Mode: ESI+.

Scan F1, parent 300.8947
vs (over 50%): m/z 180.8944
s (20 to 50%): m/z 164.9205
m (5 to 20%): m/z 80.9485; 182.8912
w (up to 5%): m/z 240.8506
Reads as inorganic or metal-containing ion. Retention 0.6 min.

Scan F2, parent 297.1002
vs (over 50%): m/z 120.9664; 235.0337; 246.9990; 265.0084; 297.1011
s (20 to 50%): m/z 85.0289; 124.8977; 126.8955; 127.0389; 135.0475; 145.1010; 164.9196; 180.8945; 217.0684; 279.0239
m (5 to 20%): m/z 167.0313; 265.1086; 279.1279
Mass differences fit C6H10O5 to 135.0475. Fragments with one fitting formula: 127.0389 C6H7O3+, 85.0289 C4H5O2+. Retention 0.6 min.

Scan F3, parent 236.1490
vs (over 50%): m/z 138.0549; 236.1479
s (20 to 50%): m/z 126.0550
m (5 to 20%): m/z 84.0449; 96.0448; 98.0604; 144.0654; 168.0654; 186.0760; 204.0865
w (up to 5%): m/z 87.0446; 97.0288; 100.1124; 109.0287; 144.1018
Fragments with one fitting formula: 100.1124 C6H14N+. Retention 0.6 min.

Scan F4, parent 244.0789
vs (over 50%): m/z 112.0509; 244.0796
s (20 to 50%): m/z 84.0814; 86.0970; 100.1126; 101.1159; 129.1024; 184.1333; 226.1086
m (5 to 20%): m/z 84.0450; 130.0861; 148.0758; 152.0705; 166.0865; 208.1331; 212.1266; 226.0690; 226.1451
Ion formula probably C8H15NNaO6+. This ion alone may not settle the call. Retention 0.6 min.

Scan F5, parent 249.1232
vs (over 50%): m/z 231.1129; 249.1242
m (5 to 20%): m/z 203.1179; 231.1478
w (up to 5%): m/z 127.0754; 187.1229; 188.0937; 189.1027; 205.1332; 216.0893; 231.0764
Ion C13H17N2O3+, likely [M+H]+ of C13H16N2O3; structure open. Retention 0.6 min.
Structure candidates for C13H16N2O3 [M+H]+, most likely first: Cc1c(N)c(O)c2c(C)c3n(c2c1O)CCC3O (5%) | Cc1c(CO)c2c(n1C)C(=O)C=C(N(C)C)C2=O (5%) | CC1=C(N2CC2)C(=O)C(CCO)=C(N2CC2)C1=O (3%) | none of these (87%)
Peak assignments: 187.1229 C12H15N2+ | 203.1179 C12H15N2O+ | 231.1129 C13H15N2O2+ | 249.1242 C13H17N2O3+ (precursor)

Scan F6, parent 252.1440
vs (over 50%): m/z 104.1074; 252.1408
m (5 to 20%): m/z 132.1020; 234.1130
Candidate ion formulas, none certain: C10H22NO6+ 0.90. Fragments with one fitting formula: 132.1020 C6H14NO2+, 104.1074 C5H14NO+. Possible markers: 104.1074 (choline). Retention 0.7 min.

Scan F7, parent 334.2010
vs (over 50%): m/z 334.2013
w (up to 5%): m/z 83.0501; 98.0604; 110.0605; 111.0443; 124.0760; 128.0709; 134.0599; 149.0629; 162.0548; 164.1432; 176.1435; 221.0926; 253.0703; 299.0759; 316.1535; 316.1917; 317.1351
Ion formula probably C19H28NO4+. Retention 0.7 min.
Peak assignments: 83.0501 C5H7O+ | 98.0604 C5H8NO+ | 110.0605 C6H8NO+ | 111.0443 C6H7O2+ | 124.0760 C7H10NO+ | 128.0709 C6H10NO2+ | 134.0599 C8H8NO+ | 162.0548 C9H8NO2+ | 164.1432 C11H18N+ | 176.1435 C12H18N+ | 316.1917 C19H26NO3+ | 334.2013 C19H28NO4+ (precursor)

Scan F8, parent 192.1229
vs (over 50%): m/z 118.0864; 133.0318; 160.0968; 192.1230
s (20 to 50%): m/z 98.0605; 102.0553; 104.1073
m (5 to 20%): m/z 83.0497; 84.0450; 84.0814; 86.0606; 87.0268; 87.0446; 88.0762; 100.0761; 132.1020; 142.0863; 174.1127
Ion C8H18NO4+, likely [M+H]+ of C8H17NO4; structure open. Likely class: Organooxygen compounds. Retention 0.7 min.
Peak assignments: 83.0497 C5H7O+ | 84.0450 C4H6NO+ | 84.0814 C5H10N+ | 86.0606 C4H8NO+ | 87.0446 C4H7O2+ | 88.0762 C4H10NO+ | 98.0605 C5H8NO+ | 100.0761 C5H10NO+ | 102.0553 C4H8NO2+ | 104.1073 C5H14NO+ | 118.0864 C5H12NO2+ | 132.1020 C6H14NO2+ | 142.0863 C7H12NO2+ | 160.0968 C7H14NO3+ | 174.1127 C8H16NO3+ | 192.1230 C8H18NO4+ (precursor)

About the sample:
Source given for the study: environmental samples
Mass spectrometer: Q Exactive
Material: seawater dissolved organic matter
Extract: solid-phase extraction, PPL cartridge
Setting: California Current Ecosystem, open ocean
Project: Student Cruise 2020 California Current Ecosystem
